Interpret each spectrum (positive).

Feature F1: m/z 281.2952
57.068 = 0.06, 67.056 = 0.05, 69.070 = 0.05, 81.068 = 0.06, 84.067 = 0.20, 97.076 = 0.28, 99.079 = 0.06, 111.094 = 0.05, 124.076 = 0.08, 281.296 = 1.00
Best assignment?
Ion formula C18H37N2+; adduct and structure open. A better scan would help confirm this. Elutes at 955 s.

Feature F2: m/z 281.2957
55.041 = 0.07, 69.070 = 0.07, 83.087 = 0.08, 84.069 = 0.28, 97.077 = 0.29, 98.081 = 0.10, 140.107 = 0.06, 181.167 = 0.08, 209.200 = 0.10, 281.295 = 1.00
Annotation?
Ion formula C18H37N2+; adduct and structure open. A better scan would help confirm this. Elutes at 956 s.

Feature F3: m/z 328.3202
57.069 = 0.23 C4H9+, 70.036 = 0.08, 86.060 = 0.86 C4H8NO+, 87.044 = 0.17 C4H7O2+, 98.985 = 0.43, 104.070 = 0.09 C4H10NO2+, 151.117 = 0.08, 159.085 = 0.08, 242.290 = 0.09, 328.320 = 1.00 precursor
Identity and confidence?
Ion C20H42NO2+, likely [M+H]+ of C20H41NO2; structure open. Elutes at 962 s.

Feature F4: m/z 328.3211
57.070 = 0.11 C4H9+, 69.032 = 0.08, 77.004 = 0.07, 85.101 = 0.08 C6H13+, 86.059 = 0.47 C4H8NO+, 87.044 = 0.21 C4H7O2+, 87.062 = 0.06, 98.984 = 0.21, 242.284 = 0.10 C16H36N+ (C4H6O2 lost), 328.321 = 1.00 precursor
Best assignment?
[M+H]+ of C20H41NO2; a weak lead is 4-(hexadecylamino)butanoic acid, CCCCCCCCCCCCCCCCNCCCC(=O)O or something close to it. Elutes at 963 s.
Ranked candidates for C20H41NO2 [M+H]+: 4-(hexadecylamino)butanoic acid, CCCCCCCCCCCCCCCCNCCCC(=O)O (0.14); something else (0.86)

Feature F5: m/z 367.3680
55.053 = 0.26, 69.070 = 0.18 C5H9+, 86.096 = 1.00 C5H12N+, 87.099 = 0.26, 93.070 = 0.12 C7H9+, 103.124 = 0.24 C5H15N2+, 207.919 = 0.08, 336.699 = 0.11, 350.343 = 0.23 C23H44NO+ (NH3 lost), 367.368 = 0.28 precursor
What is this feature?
A weak lead: FA 18:1 amide of cadaverine, C23H46N2O, [M+H]+. Elutes at 963 s.

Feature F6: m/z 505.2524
55.053 = 0.12, 83.085 = 0.07 C6H11+, 85.064 = 0.07 C5H9O+, 93.070 = 0.07 C7H9+, 97.100 = 0.09, 195.004 = 1.00 C3H9NaO6P+, 196.009 = 0.09, 311.253 = 0.07, 311.265 = 0.13, 312.263 = 0.15
What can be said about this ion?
Likely the lipid LPG 16:1 (C22H43O9P, [M+Na]+). Elutes at 964 s.

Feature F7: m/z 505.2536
55.053 = 0.11 C4H7+, 57.070 = 0.07 C4H9+, 69.069 = 0.13 C5H9+, 83.087 = 0.04, 139.112 = 0.04, 176.993 = 0.11 C3H7NaO5P+, 195.003 = 1.00 C3H9NaO6P+, 311.258 = 0.18 C19H35O3+, 312.261 = 0.06, 505.249 = 0.04 precursor
Best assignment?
A weak lead: LPG 16:1, C22H43O9P, [M+Na]+. Elutes at 965 s.

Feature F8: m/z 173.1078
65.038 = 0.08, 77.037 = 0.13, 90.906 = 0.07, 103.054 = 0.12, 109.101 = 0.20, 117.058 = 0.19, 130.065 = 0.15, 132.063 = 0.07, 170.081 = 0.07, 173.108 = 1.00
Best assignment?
Tentative composition C11H13N2+. Elutes at 965 s.

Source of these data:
Sample origin: Pseudomonas aeruginosa
Mass spectrometer: timsTOF Pro
Preparation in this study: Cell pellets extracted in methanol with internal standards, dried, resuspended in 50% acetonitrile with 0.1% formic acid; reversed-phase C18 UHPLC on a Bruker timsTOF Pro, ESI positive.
Sample: method: reversed-phase C18 LC-MS, ESI positive, timsTOF Pro; extract: methanol; time: grown to OD600 about 2; strain: isolate ZG316717; medium: LB medium; material: bacterial cell pellet
Dataset: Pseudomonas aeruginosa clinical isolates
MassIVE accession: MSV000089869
